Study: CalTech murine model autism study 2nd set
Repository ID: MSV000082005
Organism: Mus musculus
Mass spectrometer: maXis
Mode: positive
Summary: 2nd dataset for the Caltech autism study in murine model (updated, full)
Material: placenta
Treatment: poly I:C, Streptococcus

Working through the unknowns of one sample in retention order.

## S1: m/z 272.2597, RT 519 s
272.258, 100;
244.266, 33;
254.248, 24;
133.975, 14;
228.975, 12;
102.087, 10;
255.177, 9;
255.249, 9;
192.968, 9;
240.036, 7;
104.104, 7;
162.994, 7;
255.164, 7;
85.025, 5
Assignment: Composition C16H34NO2+; not identified further.

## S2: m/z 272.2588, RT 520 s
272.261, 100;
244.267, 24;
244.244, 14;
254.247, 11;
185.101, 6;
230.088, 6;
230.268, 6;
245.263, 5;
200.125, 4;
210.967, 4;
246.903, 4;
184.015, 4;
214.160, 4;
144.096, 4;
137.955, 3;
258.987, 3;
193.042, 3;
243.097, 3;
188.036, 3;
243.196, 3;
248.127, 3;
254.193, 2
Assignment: Ion formula probably C16H34NO2+.

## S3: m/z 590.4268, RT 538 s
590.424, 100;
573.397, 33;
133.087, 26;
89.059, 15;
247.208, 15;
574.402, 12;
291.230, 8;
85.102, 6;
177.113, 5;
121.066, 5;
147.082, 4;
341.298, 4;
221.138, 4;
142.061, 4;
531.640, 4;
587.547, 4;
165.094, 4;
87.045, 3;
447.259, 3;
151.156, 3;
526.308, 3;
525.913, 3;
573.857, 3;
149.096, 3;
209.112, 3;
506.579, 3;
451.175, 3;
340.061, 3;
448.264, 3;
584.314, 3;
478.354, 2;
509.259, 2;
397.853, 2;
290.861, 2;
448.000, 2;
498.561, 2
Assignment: Ion C31H60NO9+, likely [M+NH4]+ of C31H56O9; structure open. (p = 0.74).
Peaks: 85.102: C6H13+ | 87.045: C4H7O2+ | 121.066: C8H9O+ | 147.082: C10H11O+ | 149.096: C10H13O+ | 247.208: C17H27O+ | 447.259: C22H39O9+ (loss of C9H21N) | 478.354: C28H48NO5+ (loss of C3H12O4) | 590.424: C31H60NO9+ (precursor)
Ranked candidates for C31H56O9 [M+NH4]+: CCCCCCC(C)(C)c1ccc(OCCOCCOCCOCCOCCOCCOCCOCCO)cc1, p=19% | CCCCCCCCCc1ccc(OCCOCCOCCOCCOCCOCCOCCOCCO)cc1, p=18% | none of these, p=63%

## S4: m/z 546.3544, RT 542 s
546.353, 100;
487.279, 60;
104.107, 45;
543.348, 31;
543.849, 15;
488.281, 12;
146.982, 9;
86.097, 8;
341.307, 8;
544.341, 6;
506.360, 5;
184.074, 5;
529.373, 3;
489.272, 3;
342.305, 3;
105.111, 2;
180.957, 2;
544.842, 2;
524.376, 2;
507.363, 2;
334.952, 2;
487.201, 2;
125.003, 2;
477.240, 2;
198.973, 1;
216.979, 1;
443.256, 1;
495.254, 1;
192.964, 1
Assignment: Likely the lipid LPC 18:0 (C26H54NO7P, [M+Na]+). (p = 0.85).
Peaks: 86.097: C5H12N+ | 104.107: C5H14NO+ | 146.982: C2H5NaO4P+ | 341.307: C21H41O3+ | 487.279: C23H45NaO7P+ (loss of C3H9N) | 546.353: C26H54NNaO7P+ (precursor)

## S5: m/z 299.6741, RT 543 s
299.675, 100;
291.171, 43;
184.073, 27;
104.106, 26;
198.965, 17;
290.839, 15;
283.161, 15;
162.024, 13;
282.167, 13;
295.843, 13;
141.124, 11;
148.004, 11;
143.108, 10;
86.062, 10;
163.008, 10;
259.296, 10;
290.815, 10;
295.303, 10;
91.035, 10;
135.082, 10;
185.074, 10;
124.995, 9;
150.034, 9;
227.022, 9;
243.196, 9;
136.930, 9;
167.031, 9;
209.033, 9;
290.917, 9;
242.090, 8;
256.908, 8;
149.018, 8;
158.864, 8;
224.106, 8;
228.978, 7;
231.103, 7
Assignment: Unassigned.

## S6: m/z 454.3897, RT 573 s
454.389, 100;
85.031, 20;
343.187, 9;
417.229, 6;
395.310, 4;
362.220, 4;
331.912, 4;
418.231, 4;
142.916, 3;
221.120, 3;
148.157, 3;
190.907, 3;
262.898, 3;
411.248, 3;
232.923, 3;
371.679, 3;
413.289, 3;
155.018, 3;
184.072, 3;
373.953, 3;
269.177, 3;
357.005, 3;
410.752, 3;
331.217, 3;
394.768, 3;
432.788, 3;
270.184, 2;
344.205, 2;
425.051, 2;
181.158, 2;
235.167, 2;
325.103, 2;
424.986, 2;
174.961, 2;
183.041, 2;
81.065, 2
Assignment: Ion formula probably C27H52NO4+.

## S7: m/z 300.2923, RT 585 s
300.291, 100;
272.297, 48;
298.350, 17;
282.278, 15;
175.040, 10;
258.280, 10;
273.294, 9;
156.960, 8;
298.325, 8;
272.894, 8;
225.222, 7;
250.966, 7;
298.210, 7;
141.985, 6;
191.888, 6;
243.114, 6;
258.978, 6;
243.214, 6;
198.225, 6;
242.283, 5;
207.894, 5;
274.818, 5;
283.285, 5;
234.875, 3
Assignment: Composition C18H38NO2+; not identified further. This scan alone may not settle the call.

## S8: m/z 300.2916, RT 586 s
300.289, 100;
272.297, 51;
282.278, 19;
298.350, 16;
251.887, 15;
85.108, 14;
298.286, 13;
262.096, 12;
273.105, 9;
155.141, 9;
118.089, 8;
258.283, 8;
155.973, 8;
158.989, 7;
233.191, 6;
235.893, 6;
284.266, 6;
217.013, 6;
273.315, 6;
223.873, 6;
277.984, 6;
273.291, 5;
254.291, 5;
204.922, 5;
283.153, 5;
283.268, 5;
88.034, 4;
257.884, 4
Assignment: Ion formula probably C18H38NO2+.

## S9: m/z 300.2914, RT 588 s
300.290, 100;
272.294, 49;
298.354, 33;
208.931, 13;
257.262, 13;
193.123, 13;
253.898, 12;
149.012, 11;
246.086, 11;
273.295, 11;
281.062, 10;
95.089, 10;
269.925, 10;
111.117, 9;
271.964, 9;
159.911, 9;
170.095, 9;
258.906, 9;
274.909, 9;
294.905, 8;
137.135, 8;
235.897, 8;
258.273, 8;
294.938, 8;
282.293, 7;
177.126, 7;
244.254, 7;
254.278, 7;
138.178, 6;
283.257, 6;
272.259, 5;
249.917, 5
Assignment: Ion formula probably C18H38NO2+.

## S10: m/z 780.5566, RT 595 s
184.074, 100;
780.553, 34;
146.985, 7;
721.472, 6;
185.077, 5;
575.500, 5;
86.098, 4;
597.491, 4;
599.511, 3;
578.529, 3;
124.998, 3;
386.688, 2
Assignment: Ion formula probably C42H80NNaO8P+. (p = 0.62).
Peaks: 86.098: C5H12N+ | 146.985: C4H4O4P+ | 780.553: C42H80NNaO8P+ (precursor)

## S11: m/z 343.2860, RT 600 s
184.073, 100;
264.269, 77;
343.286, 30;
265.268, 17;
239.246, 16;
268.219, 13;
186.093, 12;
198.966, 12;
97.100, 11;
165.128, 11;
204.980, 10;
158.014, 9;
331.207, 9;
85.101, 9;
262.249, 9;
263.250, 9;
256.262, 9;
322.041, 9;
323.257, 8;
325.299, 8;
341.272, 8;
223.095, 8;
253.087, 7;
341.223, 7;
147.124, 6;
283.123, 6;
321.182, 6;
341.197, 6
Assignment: Low-mass fragments fit 97.100 C7H13+, 85.101 C6H13+.

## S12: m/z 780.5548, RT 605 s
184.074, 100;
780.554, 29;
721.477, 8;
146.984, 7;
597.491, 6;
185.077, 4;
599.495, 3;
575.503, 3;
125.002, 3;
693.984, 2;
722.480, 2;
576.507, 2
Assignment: Ion formula probably C42H80NNaO8P+. Class: Glycerophospholipids. (p = 0.62).
Peaks: 146.984: C4H4O4P+ | 721.477: C39H71NaO8P+ (loss of C3H9N) | 780.554: C42H80NNaO8P+ (precursor)

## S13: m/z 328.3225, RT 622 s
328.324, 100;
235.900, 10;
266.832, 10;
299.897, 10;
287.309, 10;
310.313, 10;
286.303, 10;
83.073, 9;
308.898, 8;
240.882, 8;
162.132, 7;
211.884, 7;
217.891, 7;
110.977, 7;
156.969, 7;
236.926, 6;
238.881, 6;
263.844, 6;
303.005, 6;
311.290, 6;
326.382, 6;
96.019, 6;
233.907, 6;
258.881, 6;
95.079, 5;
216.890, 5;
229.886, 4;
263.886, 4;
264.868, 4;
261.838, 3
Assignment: Ion formula probably C20H42NO2+.

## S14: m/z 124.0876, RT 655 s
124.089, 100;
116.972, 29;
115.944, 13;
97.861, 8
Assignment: Ion formula probably C6H10N3+. This scan alone may not settle the call.

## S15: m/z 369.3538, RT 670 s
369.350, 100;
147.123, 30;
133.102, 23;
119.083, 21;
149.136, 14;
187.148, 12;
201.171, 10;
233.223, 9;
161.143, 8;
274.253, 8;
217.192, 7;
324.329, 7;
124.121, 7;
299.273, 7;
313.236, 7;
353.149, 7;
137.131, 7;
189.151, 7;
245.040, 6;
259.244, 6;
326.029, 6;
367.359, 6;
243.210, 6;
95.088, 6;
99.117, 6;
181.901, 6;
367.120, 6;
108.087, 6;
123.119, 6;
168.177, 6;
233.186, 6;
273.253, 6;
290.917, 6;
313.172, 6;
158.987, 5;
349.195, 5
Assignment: Ion formula probably C27H45+. This scan alone may not settle the call.

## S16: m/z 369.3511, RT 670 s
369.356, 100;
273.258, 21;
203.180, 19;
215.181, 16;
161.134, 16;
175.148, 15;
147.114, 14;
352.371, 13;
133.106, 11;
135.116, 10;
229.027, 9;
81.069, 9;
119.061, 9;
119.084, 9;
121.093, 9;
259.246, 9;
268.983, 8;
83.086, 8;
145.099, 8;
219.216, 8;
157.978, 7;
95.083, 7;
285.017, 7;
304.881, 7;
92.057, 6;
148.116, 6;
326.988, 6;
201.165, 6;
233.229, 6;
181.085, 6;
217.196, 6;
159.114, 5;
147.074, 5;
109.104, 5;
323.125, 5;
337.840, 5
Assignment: Composition C27H45+; not identified further.
